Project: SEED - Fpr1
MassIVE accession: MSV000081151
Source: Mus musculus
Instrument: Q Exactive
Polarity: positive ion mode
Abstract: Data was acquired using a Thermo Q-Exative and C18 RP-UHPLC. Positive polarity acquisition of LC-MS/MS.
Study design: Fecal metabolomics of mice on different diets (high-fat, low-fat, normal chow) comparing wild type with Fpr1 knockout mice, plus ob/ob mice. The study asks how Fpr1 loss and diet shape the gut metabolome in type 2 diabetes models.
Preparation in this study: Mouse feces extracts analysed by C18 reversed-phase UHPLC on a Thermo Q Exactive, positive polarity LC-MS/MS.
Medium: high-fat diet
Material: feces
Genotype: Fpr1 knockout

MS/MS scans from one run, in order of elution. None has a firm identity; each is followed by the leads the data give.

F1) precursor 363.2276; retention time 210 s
[180.102,100.0] "C10H14NO2+"|[363.226,36.8] "C20H31N2O4+ precursor"|[149.024,32.1] "C8H5O3+"|[303.171,29.5] "C17H23N2O3+ loss of C3H8O"|[97.065,27.8] "C6H9O+"|[57.070,27.6] "C4H9+"|[166.087,15.9] "C9H12NO2+"|[81.070,15.1] "C6H9+"|[221.092,14.0] "C11H13N2O3+"|[124.076,12.0] "C7H10NO+"
Interpretation: Ion C20H31N2O4+, likely [M+H]+ of C20H30N2O4; structure open. (p = 0.84).
Structure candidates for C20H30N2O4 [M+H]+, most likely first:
  COc1ccc(C(CNC(=O)C2CCCC2)N2CCOCC2)cc1OC: 13%
  COc1ccc(OC)c(C(O)CNC(=O)C2CC3CCCC(C2)C3N)c1: 5%
  COc1cc(OC)cc(C(O)CNC(=O)C2CC3CCCC(C2)C3N)c1: 5%
  something else: 77%

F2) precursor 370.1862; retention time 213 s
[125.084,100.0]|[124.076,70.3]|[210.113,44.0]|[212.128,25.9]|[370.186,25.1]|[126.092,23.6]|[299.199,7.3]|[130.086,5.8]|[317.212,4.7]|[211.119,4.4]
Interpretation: Tentative formulas, best first: C18H28NO7+, score 0.61. Under C18H28NO7+: main product ions: 212.128 C11H18NO3+, 210.113 C11H16NO3+. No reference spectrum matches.

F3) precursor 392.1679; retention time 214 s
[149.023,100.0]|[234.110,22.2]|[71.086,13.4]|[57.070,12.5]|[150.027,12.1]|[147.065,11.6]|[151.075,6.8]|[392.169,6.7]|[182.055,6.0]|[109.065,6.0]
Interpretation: By mass alone: 147.065 C6H11O4+, 109.065 C7H9O+, 71.086 C5H11+, 57.070 C4H9+. Tentative formulas, best first: C18H27NNaO7+, score 0.49. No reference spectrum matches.

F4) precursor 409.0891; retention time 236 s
[409.089,100.0] "C20H18NaO8+ precursor"|[229.010,38.3] "C10H6NaO5+"|[107.049,4.9] "C7H7O+"|[355.263,2.9]|[135.115,2.9]|[81.070,2.6] "C6H9+"|[51.923,2.2]
Interpretation: [M+Na]+ of C20H18O8; probably Cleomiscosin A, COc1cc(C2Oc3c(OC)cc4ccc(=O)oc4c3OC2CO)ccc1O or a near isomer. Likely class: Coumarinolignans. (p = 0.86).
Structure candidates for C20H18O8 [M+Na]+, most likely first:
  Cleomiscosin A, COc1cc(C2Oc3c(OC)cc4ccc(=O)oc4c3OC2CO)ccc1O: 36%
  Cleomiscosin B, COc1cc(C2Oc3c(c(OC)cc4ccc(=O)oc34)OC2CO)ccc1O: 19%
  something else: 45%

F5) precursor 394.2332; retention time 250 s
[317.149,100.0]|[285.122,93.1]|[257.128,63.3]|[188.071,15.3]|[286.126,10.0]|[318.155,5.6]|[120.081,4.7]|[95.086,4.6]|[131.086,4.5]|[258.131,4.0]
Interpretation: Ion C20H32N3O5+, likely [M+NH4]+ of C20H28N2O5; structure open. Much of the strong signal is not assigned to this ion.

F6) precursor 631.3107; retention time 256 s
[329.147,100.0] "C16H22N2NaO4+"|[202.084,43.0] "C10H13NNaO2+"|[204.063,19.6] "C9H11NNaO3+"|[325.151,17.6]|[132.042,14.2] "C6H7NNaO+"|[205.071,7.6]|[330.149,6.6]|[206.080,4.3]|[631.314,2.7] "C33H44N4NaO7+ precursor"|[146.057,2.5]
Interpretation: Tentative composition C33H44N4NaO7+. (p = 0.51).
Structure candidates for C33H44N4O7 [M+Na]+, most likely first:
  CCC1=C(C)C(Cc2[nH]c(Cc3[nH]c(CC4NC(=O)C(C)=C4CCO)c(C)c3CCC(=O)O)c(CCC(=O)O)c2C)NC1=O: 25%
  something else: 75%

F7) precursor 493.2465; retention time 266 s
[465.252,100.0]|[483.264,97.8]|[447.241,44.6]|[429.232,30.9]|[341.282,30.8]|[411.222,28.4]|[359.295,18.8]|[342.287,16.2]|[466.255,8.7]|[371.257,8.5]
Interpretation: Losses from the precursor: CO to 465.252, CH2O2 to 447.241. No confident formula. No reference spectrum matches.

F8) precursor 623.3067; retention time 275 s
[148.076,100.0] "C9H10NO+"|[301.154,54.8] "C17H21N2O3+"|[166.086,51.8] "C9H12NO2+"|[273.158,44.1]|[468.209,38.9]|[291.169,33.9]|[299.138,33.4]|[289.136,30.6] "C7H21N4O8+"|[301.099,23.9]|[305.148,23.8]
Interpretation: Ion C33H43N4O8+, likely [M+H]+ of C33H42N4O8; structure open. Likely class: Tetrapyrroles and derivatives. (p = 0.83)

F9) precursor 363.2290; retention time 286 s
[363.226,100.0] "C20H31N2O4+ precursor"|[207.077,99.4] "C10H11N2O3+"|[149.023,22.6] "C8H5O3+"|[57.070,20.4] "C4H9+"|[188.070,7.1] "C11H10NO2+"|[95.086,6.9] "C7H11+"|[164.071,6.7] "C9H10NO2+"|[167.071,6.3] "C9H11O3+"|[160.076,5.3] "C10H10NO+"|[198.116,5.1]
Interpretation: Ion C20H31N2O4+, likely [M+H]+ of C20H30N2O4; structure open. (p = 0.71)

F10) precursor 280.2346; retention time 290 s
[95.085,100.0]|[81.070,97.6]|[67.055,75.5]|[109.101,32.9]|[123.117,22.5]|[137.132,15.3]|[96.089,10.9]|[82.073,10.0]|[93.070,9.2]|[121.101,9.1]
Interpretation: Composition C18H31O2+; not identified further. The selected precursor is its M+1 isotope peak. (p = 0.91)

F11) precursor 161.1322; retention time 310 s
[84.960,100.0]|[161.133,75.7] "C12H17+ precursor"|[105.070,64.7] "C8H9+ loss of C4H8"|[119.085,53.6] "C9H11+ loss of C3H6"|[133.101,47.3] "C10H13+ loss of C2H4"|[81.070,27.6] "C6H9+ loss of C6H8"|[91.054,25.6] "C7H7+ loss of C5H10"|[138.035,25.4]|[137.987,15.8]|[116.071,11.3]
Interpretation: Tentative composition C12H17+. This scan alone may not settle the call. (p = 0.71)

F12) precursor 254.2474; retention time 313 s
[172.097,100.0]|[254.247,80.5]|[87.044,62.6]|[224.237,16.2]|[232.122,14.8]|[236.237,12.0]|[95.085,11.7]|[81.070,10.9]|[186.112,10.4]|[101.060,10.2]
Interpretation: Tentative composition C16H32NO+. Much of the strong signal is not assigned to this ion.

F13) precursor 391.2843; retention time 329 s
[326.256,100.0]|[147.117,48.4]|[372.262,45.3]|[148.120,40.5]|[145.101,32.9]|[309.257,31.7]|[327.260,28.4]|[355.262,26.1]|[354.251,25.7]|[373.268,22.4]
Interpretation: Composition C24H39O4+; not identified further. Much of the strong signal is not assigned to this ion.

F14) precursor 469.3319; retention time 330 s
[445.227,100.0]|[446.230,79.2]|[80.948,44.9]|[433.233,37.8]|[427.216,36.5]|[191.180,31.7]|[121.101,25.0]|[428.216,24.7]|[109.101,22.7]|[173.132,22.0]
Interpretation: Tentative composition C30H45O4+. Much of the strong signal is not assigned to this ion.

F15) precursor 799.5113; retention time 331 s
[355.263,100.0] "C24H35O2+"|[411.251,94.6]|[373.274,83.6] "C24H37O3+"|[356.267,35.7]|[437.194,29.5] "C24H30NaO6+"|[374.278,29.0]|[408.311,16.1]|[463.423,8.3]|[458.828,8.2]|[538.505,8.0]
Interpretation: Tentative composition C48H72NaO8+. (p = 0.50)

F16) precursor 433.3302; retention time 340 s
[415.319,100.0]|[95.085,45.3] "C7H11+"|[81.070,43.8] "C6H9+"|[161.133,37.0] "C12H17+"|[109.101,36.7] "C8H13+"|[135.117,36.4] "C10H15+"|[175.148,36.0] "C13H19+"|[119.085,35.8] "C9H11+"|[215.180,35.5] "C16H23+"|[399.326,30.4]
Interpretation: Composition C27H45O4+; not identified further. (p = 1.00)

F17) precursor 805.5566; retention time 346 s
[413.266,100.0] "C24H38NaO4+"|[414.269,52.4]|[415.272,11.2]
Interpretation: Tentative composition C48H78NaO8+. This ion alone may not settle the call. (p = 0.71)

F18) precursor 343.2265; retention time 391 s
[163.075,100.0] "C10H11O2+"|[105.033,71.8] "C7H5O+"|[81.070,12.9] "C6H9+"|[343.223,12.8] "C22H31O3+ precursor"|[93.070,11.4] "C7H9+"|[164.078,6.3]|[57.034,4.9] "C3H5O+"|[117.070,4.5] "C9H9+"|[129.070,4.3] "C10H9+"|[95.085,4.2] "C7H11+"
Interpretation: Composition C22H31O3+; not identified further. This scan alone may not settle the call. (p = 0.97)

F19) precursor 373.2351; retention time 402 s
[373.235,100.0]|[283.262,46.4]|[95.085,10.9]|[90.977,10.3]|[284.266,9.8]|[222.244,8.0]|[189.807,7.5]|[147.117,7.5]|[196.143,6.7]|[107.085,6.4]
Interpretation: By mass alone: 147.117 C11H15+, 107.085 C8H11+, 95.085 C7H11+. No confident formula. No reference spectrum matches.

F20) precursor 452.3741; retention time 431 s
[137.060,100.0] "C8H9O2+"|[169.026,13.7]|[417.337,13.4] "C27H45O3+ loss of H2O + NH3"|[89.060,7.8]|[177.091,7.3] "C11H13O2+"|[226.136,7.1]|[71.893,5.6]
Interpretation: Tentative composition C27H50NO4+. This scan alone may not settle the call. (p = 0.67)
